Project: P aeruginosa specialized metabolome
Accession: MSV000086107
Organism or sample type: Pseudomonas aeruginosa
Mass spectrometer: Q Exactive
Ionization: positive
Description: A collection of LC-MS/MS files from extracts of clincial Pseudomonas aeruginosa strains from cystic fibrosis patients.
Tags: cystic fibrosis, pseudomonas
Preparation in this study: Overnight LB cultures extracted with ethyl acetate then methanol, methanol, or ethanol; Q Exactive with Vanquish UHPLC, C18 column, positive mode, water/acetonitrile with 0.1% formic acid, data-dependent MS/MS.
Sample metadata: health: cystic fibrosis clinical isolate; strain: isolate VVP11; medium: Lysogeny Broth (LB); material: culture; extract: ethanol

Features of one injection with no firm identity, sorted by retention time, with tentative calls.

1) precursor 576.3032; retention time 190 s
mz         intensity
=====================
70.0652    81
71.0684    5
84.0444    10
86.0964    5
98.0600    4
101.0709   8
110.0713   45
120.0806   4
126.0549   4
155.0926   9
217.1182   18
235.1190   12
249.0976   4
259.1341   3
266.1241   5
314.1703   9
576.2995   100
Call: Ion C28H42N5O8+, likely [M+H]+ of C28H41N5O8; structure open.
Assigned peaks: m/z 70.0652 C4H8N+; m/z 84.0444 C4H6NO+; m/z 86.0964 C5H12N+; m/z 98.0600 C5H8NO+; m/z 101.0709 C4H9N2O+; m/z 110.0713 C5H8N3+; m/z 120.0806 C8H10N+; m/z 126.0549 C6H8NO2+; m/z 155.0926 C6H11N4O+; m/z 217.1182 C9H17N2O4+; m/z 235.1190 C11H15N4O2+; m/z 314.1703 C14H24N3O5+; m/z 576.2995 C28H42N5O8+ (precursor)

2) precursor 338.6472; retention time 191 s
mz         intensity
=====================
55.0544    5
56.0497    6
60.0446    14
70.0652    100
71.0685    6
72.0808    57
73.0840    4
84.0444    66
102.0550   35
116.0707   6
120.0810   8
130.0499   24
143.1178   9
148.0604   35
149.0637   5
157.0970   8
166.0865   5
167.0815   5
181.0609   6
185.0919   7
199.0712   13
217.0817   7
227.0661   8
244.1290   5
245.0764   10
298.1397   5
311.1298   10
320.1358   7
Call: By mass alone: 130.0499 C5H8NO3+, 120.0810 C8H10N+, 116.0707 C5H10NO2+, 102.0550 C4H8NO2+, 84.0444 C4H6NO+, 72.0808 C4H10N+, 70.0652 C4H8N+, 60.0446 C2H6NO+, 56.0497 C3H6N+. Often a marker: 84.0444 (glutamate or glutamine fragment), 70.0652 (proline immonium); isomers are possible. No formula scored well. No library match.

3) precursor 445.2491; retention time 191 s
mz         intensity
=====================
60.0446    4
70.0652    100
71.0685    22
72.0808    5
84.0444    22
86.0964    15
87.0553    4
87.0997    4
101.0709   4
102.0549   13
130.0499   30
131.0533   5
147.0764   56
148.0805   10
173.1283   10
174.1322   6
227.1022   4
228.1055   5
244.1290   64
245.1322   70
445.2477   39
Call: Ion C19H34N5O7+, likely [M+H]+ of C19H33N5O7; structure open. The selected precursor is its M+1 isotope peak.

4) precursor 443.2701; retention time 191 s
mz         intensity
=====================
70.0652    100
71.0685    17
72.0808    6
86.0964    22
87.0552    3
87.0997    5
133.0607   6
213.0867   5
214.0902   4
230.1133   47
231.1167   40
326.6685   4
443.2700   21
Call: Ion C20H36N5O6+, likely [M+H]+ of C20H35N5O6; structure open. The selected precursor is its M+1 isotope peak.

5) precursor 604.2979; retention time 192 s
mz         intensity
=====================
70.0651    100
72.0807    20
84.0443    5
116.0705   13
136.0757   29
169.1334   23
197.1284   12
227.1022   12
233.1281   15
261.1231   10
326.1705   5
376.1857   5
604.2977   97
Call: [M+H]+ of C29H41N5O9; probably beta-casochemotide-1, CC(C)C(NC(=O)C1CCCN1C(=O)C(N)Cc1ccc(O)cc1)C(=O)NC(CCC(=O)O)C(=O)N1CCCC1C(=O)O or a near isomer. Class: Polypeptides.
Structure candidates for C29H41N5O9 [M+H]+, most likely first: 76% beta-casochemotide-1, CC(C)C(NC(=O)C1CCCN1C(=O)C(N)Cc1ccc(O)cc1)C(=O)NC(CCC(=O)O)C(=O)N1CCCC1C(=O)O; 24% something else
Assigned peaks: m/z 70.0651 C4H8N+; m/z 72.0807 C4H10N+; m/z 84.0443 C4H6NO+; m/z 116.0705 C5H10NO2+; m/z 136.0757 C8H10NO+; m/z 169.1334 C9H17N2O+; m/z 197.1284 C10H17N2O2+; m/z 227.1022 C10H15N2O4+; m/z 233.1281 C13H17N2O2+; m/z 261.1231 C14H17N2O3+; m/z 326.1705 C15H24N3O5+; m/z 376.1857 C19H26N3O5+; m/z 604.2977 C29H42N5O9+ (precursor)

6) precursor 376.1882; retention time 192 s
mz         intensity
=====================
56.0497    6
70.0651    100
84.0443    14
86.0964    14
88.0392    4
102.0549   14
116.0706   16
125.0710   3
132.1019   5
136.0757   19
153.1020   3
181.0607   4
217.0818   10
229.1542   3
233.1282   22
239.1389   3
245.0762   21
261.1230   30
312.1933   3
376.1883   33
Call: [M+H]+ of C19H25N3O5; a weak lead is Pro-Tyr-Pro, O=C(NC(Cc1ccc(O)cc1)C(=O)N1CCCC1C(=O)O)C1CCCN1 or something close to it.
Structure candidates for C19H25N3O5 [M+H]+, most likely first: 66% Pro-Tyr-Pro, O=C(NC(Cc1ccc(O)cc1)C(=O)N1CCCC1C(=O)O)C1CCCN1; 34% something else
Assigned peaks: m/z 56.0497 C3H6N+; m/z 70.0651 C4H8N+; m/z 84.0443 C4H6NO+; m/z 86.0964 C5H12N+; m/z 102.0549 C4H8NO2+; m/z 116.0706 C5H10NO2+; m/z 132.1019 C6H14NO2+; m/z 136.0757 C8H10NO+; m/z 217.0818 C8H13N2O5+; m/z 233.1282 C13H17N2O2+; m/z 261.1230 C14H17N2O3+; m/z 376.1883 C19H26N3O5+ (precursor)

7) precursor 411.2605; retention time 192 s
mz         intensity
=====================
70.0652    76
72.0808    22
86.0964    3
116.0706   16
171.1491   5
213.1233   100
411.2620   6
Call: [M+H]+ of C20H34N4O5; probably CC(C)C(N)C(=O)NC(C(=O)N1CCCC1C(=O)N1CCCC1C(=O)O)C(C)C or a near isomer. Class: Polypeptides.
Structure candidates for C20H34N4O5 [M+H]+, most likely first: 75% CC(C)C(N)C(=O)NC(C(=O)N1CCCC1C(=O)N1CCCC1C(=O)O)C(C)C; 25% something else
Assigned peaks: m/z 70.0652 C4H8N+; m/z 72.0808 C4H10N+; m/z 116.0706 C5H10NO2+; m/z 171.1491 C9H19N2O+; m/z 213.1233 C10H17N2O3+; m/z 411.2620 C20H35N4O5+ (precursor)

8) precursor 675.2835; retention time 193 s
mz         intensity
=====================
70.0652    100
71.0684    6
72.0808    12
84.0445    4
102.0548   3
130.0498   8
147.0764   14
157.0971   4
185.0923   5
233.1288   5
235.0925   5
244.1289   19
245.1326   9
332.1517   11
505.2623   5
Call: Ion C27H43N6O14+, likely [M+H]+ of C27H42N6O14; structure open. A better scan would help confirm this.
Assigned peaks: m/z 70.0652 C4H8N+; m/z 72.0808 C4H10N+; m/z 84.0445 C4H6NO+; m/z 130.0498 C5H8NO3+; m/z 147.0764 C5H11N2O3+; m/z 157.0971 C7H13N2O2+; m/z 185.0923 C8H13N2O3+; m/z 233.1288 C13H17N2O2+; m/z 235.0925 C8H15N2O6+; m/z 244.1289 C10H18N3O4+; m/z 332.1517 C21H20N2O2+•; m/z 505.2623 C20H37N6O9+

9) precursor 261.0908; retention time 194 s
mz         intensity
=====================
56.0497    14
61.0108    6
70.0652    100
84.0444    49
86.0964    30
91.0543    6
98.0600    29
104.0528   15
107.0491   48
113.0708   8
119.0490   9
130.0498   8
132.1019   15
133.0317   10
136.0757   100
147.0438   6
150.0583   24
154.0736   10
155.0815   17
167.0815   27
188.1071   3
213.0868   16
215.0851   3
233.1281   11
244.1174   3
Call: [M+H]+ of C10H16N2O4S; a weak lead is PyroGlu-Met, CSCCC(NC(=O)C1CCC(=O)N1)C(=O)O or something close to it.
Assigned peaks: m/z 56.0497 C3H6N+; m/z 61.0108 C2H5S+; m/z 70.0652 C4H8N+; m/z 84.0444 C4H6NO+; m/z 86.0964 C5H12N+; m/z 91.0543 C7H7+; m/z 98.0600 C5H8NO+; m/z 104.0528 C4H10NS+; m/z 107.0491 C7H7O+; m/z 113.0708 C5H9N2O+; m/z 119.0490 C8H7O+; m/z 130.0498 C5H8NO3+; m/z 132.1019 C6H14NO2+; m/z 133.0317 C5H9O2S+; m/z 136.0757 C8H10NO+; m/z 147.0438 C9H7O2+; m/z 150.0583 C5H12NO2S+; m/z 154.0736 C7H10N2O2+•; m/z 155.0815 C7H11N2O2+; m/z 167.0815 C8H11N2O2+; m/z 213.0868 C9H13N2O4+

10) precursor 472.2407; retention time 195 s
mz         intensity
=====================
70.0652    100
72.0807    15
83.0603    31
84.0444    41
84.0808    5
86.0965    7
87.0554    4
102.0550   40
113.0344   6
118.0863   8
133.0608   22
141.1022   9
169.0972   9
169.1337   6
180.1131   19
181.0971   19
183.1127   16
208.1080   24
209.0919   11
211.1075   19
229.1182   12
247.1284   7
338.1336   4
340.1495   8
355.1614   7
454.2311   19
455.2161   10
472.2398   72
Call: Ion C20H34N5O8+, likely [M+H]+ of C20H33N5O8; structure open.
Structure candidates for C20H33N5O8 [M+H]+, most likely first: 8% CC(C)C(NC(=O)C(CCC(=O)O)NC(=O)C1CCCN1C(=O)C(N)CCC(N)=O)C(=O)O (in silico); 3% CC(C)C(NC(=O)C(CCC(=O)O)NC(=O)C(CCC(N)=O)NC(=O)C1CCCN1)C(=O)O (in silico); 89% something else
Assigned peaks: m/z 70.0652 C4H8N+; m/z 72.0807 C4H10N+; m/z 83.0603 C4H7N2+; m/z 84.0444 C4H6NO+; m/z 84.0808 C5H10N+; m/z 86.0965 C5H12N+; m/z 87.0554 C3H7N2O+; m/z 102.0550 C4H8NO2+; m/z 113.0344 C4H5N2O2+; m/z 118.0863 C5H12NO2+; m/z 133.0608 C4H9N2O3+; m/z 141.1022 C7H13N2O+; m/z 169.0972 C8H13N2O2+; m/z 169.1337 C9H17N2O+; m/z 180.1131 C9H14N3O+; m/z 181.0971 C9H13N2O2+; m/z 183.1127 C9H15N2O2+; m/z 208.1080 C10H14N3O2+; m/z 209.0919 C10H13N2O3+; m/z 211.1075 C10H15N2O3+; m/z 229.1182 C10H17N2O4+; m/z 247.1284 C10H19N2O5+; m/z 340.1495 C15H22N3O6+; m/z 355.1614 C15H23N4O6+; m/z 472.2398 C20H34N5O8+ (precursor)

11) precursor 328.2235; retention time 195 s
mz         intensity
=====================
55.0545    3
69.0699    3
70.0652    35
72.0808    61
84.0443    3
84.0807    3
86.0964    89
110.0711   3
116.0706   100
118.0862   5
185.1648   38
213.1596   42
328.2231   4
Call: [M+H]+ of C16H29N3O4; a weak lead is Leu-Val-Pro, CC(C)CC(N)C(=O)NC(C(=O)N1CCCC1C(=O)O)C(C)C or something close to it. Class: Carboxylic acids and derivatives.
Structure candidates for C16H29N3O4 [M+H]+, most likely first: 10% Ile-Val-Pro, CCC(C)C(N)C(=O)NC(C(=O)N1CCCC1C(=O)O)C(C)C; 8% Val-Ile-Pro, CCC(C)C(NC(=O)C(N)C(C)C)C(=O)N1CCCC1C(=O)O; 6% Leu-Val-Pro, CC(C)CC(N)C(=O)NC(C(=O)N1CCCC1C(=O)O)C(C)C; 4% Val-Leu-Pro, CC(C)CC(NC(=O)C(N)C(C)C)C(=O)N1CCCC1C(=O)O; 72% something else
Assigned peaks: m/z 70.0652 C4H8N+; m/z 72.0808 C4H10N+; m/z 86.0964 C5H12N+; m/z 116.0706 C5H10NO2+; m/z 118.0862 C5H12NO2+; m/z 185.1648 C10H21N2O+; m/z 213.1596 C11H21N2O2+; m/z 328.2231 C16H30N3O4+ (precursor)

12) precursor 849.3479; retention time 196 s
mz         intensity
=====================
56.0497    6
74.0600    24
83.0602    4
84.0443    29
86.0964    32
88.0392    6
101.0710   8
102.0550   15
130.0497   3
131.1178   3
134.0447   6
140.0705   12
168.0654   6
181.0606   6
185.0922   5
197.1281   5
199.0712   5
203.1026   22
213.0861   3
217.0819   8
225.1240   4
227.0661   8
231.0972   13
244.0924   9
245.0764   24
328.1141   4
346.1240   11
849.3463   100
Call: By mass alone: 168.0654 C8H10NO3+, 140.0705 C7H10NO2+, 131.1178 C6H15N2O+, 130.0497 C5H8NO3+, 102.0550 C4H8NO2+, 101.0710 C4H9N2O+, 88.0392 C3H6NO2+, 86.0964 C5H12N+, 84.0443 C4H6NO+, 83.0602 C4H7N2+, 74.0600 C3H8NO+, 56.0497 C3H6N+. Often a marker: 86.0964 (leucine or isoleucine immonium), 84.0443 (glutamate or glutamine fragment); isomers are possible. No formula scored well. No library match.

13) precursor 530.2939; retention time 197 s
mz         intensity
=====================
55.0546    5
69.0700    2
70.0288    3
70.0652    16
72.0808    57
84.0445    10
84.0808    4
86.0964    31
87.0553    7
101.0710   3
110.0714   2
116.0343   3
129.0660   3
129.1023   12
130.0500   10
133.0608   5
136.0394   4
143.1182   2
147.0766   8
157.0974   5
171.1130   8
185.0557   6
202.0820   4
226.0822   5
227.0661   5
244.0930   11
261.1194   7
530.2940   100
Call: [M+H]+ of C22H39N7O8; a weak lead is CCC(C)C(N)C(=O)NCC(=O)NC(C(=O)NC(CC(N)=O)C(=O)NC(CCC(N)=O)C(=O)O)C(C)C or something close to it. Class: Polypeptides.
Structure candidates for C22H39N7O8 [M+H]+, most likely first: 31% CCC(C)C(N)C(=O)NCC(=O)NC(C(=O)NC(CC(N)=O)C(=O)NC(CCC(N)=O)C(=O)O)C(C)C; 69% something else
Assigned peaks: m/z 55.0546 C4H7+; m/z 69.0700 C5H9+; m/z 70.0288 C3H4NO+; m/z 70.0652 C4H8N+; m/z 72.0808 C4H10N+; m/z 84.0445 C4H6NO+; m/z 84.0808 C5H10N+; m/z 86.0964 C5H12N+; m/z 87.0553 C3H7N2O+; m/z 101.0710 C4H9N2O+; m/z 110.0714 C5H8N3+; m/z 116.0343 C4H6NO3+; m/z 129.0660 C5H9N2O2+; m/z 129.1023 C6H13N2O+; m/z 130.0500 C5H8NO3+; m/z 133.0608 C4H9N2O3+; m/z 136.0394 C7H6NO2+; m/z 143.1182 C7H15N2O+; m/z 147.0766 C5H11N2O3+; m/z 157.0974 C7H13N2O2+; m/z 171.1130 C8H15N2O2+; m/z 185.0557 C7H9N2O4+; m/z 202.0820 C7H12N3O4+; m/z 226.0822 C9H12N3O4+; m/z 227.0661 C9H11N2O5+; m/z 244.0930 C9H14N3O5+; m/z 261.1194 C9H17N4O5+; m/z 530.2940 C22H40N7O8+ (precursor)

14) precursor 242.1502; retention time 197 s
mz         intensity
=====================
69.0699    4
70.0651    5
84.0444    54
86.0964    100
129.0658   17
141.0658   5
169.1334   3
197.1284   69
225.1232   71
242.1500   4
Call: [M+H]+ of C11H19N3O3; a weak lead is CC(C)CC1NC(=O)C(CCC(N)=O)NC1=O or something close to it. Class: Carboxylic acids and derivatives.
Structure candidates for C11H19N3O3 [M+H]+, most likely first: 64% CC(C)CC1NC(=O)C(CCC(N)=O)NC1=O; 3% 3-(5-butan-2-yl-3,6-dioxopiperazin-2-yl)propanamide, CCC(C)C1NC(=O)C(CCC(N)=O)NC1=O (in silico); 33% something else
Assigned peaks: m/z 69.0699 C5H9+; m/z 70.0651 C4H8N+; m/z 84.0444 C4H6NO+; m/z 86.0964 C5H12N+; m/z 129.0658 C5H9N2O2+; m/z 141.0658 C6H9N2O2+; m/z 197.1284 C10H17N2O2+; m/z 225.1232 C11H17N2O3+; m/z 242.1500 C11H20N3O3+ (precursor)

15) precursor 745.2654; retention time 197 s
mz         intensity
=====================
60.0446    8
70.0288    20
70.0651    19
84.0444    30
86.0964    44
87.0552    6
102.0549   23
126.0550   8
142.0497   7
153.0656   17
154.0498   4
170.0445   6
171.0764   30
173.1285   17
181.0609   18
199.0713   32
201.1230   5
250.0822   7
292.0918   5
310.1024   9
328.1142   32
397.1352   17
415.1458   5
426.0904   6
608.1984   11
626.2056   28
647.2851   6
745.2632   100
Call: By mass alone: 173.1285 C8H17N2O2+, 171.0764 C7H11N2O3+, 170.0445 C7H8NO4+, 154.0498 C7H8NO3+, 153.0656 C7H9N2O2+, 142.0497 C6H8NO3+, 126.0550 C6H8NO2+, 102.0549 C4H8NO2+, 87.0552 C3H7N2O+, 86.0964 C5H12N+, 84.0444 C4H6NO+, 70.0651 C4H8N+, 70.0288 C3H4NO+, 60.0446 C2H6NO+. Often a marker: 86.0964 (leucine or isoleucine immonium), 84.0444 (glutamate or glutamine fragment), 70.0651 (proline immonium); isomers are possible. No formula scored well. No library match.
